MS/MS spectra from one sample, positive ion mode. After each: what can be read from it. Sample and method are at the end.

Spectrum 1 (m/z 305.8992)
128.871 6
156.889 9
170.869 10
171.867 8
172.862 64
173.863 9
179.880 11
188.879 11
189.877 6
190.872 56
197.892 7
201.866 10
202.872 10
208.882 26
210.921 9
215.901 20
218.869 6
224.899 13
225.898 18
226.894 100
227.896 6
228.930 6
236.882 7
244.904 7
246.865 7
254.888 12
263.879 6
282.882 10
Reads as inorganic or metal-containing ion. Elutes at 739 s.

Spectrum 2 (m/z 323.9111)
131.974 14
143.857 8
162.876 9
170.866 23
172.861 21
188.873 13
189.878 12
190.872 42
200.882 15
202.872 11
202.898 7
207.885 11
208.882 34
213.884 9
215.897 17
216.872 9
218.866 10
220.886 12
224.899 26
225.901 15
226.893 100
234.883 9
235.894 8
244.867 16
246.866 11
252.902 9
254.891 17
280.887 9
Reads as inorganic or metal-containing ion. This scan alone may not settle the call. Elutes at 746 s.

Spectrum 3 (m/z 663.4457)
123.091 6
198.856 8
209.026 6
267.114 6
327.076 7 C18H16O4P+
327.225 8
383.135 14
439.202 28 C26H32O4P+
440.209 8
443.165 5
457.237 8
490.349 7
495.262 100 C30H40O4P+
496.265 54
550.206 6
551.324 62 C34H48O4P+
552.331 15
604.520 11
607.379 25
608.386 17
660.625 5
661.528 6
663.441 12
Likely Tris(2,4-di-tert-butylphenyl)phosphate, CC(C)(C)c1ccc(OP(=O)(Oc2ccc(C(C)(C)C)cc2C(C)(C)C)Oc2ccc(C(C)(C)C)cc2C(C)(C)C)c(C(C)(C)C)c1 (C42H63O4P, [M+H]+). Likely class: Organic phosphoric acids and derivatives. Elutes at 646 s.
Structure candidates for C42H63O4P [M+H]+, most likely first: Tris(2,4-di-tert-butylphenyl)phosphate, CC(C)(C)c1ccc(OP(=O)(Oc2ccc(C(C)(C)C)cc2C(C)(C)C)Oc2ccc(C(C)(C)C)cc2C(C)(C)C)c(C(C)(C)C)c1 0.82 | something else 0.18

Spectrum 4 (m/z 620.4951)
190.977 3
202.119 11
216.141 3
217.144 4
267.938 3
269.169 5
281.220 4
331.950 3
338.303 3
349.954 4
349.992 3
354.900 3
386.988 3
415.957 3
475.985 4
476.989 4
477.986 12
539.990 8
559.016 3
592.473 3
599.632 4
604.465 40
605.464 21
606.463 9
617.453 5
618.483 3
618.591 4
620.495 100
Reads as inorganic or metal-containing ion. This scan alone may not settle the call. Elutes at 654 s.

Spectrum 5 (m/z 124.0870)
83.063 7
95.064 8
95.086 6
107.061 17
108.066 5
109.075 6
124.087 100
Ion formula probably C6H10N3+. This scan alone may not settle the call. Elutes at 724 s.

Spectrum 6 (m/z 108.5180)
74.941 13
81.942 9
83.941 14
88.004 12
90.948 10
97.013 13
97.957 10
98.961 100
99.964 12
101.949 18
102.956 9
Reads as inorganic or metal-containing ion. Elutes at 730 s.

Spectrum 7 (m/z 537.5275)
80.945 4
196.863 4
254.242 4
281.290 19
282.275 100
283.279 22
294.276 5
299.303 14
Ion formula probably C34H69N2O2+. This scan alone may not settle the call. Some main peaks are unassigned, so the spectrum may be mixed. Elutes at 672 s.

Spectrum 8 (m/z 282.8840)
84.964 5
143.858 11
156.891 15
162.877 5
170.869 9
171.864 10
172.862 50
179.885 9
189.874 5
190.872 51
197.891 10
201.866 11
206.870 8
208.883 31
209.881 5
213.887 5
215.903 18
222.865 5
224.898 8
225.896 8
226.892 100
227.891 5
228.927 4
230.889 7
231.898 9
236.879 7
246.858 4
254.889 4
Reads as inorganic or metal-containing ion. Elutes at 743 s.

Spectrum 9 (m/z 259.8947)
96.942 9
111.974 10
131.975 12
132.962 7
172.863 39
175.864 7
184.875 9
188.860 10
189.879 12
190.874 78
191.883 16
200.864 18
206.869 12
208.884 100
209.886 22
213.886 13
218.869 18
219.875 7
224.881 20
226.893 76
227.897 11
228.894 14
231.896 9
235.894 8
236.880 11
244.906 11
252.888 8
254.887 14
Reads as inorganic or metal-containing ion. Elutes at 738 s.

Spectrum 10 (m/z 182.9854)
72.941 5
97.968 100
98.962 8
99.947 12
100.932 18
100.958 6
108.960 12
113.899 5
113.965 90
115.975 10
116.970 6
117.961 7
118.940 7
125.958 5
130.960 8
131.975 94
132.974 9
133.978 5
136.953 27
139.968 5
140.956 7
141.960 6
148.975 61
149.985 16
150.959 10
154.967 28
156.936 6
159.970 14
Reads as inorganic or metal-containing ion. Elutes at 748 s.

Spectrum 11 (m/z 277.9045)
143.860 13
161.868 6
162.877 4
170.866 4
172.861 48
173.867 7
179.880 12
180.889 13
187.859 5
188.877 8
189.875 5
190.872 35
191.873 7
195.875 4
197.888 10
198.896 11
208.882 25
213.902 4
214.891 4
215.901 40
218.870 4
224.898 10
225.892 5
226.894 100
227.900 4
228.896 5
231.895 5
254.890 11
Reads as inorganic or metal-containing ion. Elutes at 744 s.

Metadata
Organism: Mus musculus
Acquired on: impact
Extract: methanol-water (1:1)
Material: caecum tissue
Health: healthy
Method: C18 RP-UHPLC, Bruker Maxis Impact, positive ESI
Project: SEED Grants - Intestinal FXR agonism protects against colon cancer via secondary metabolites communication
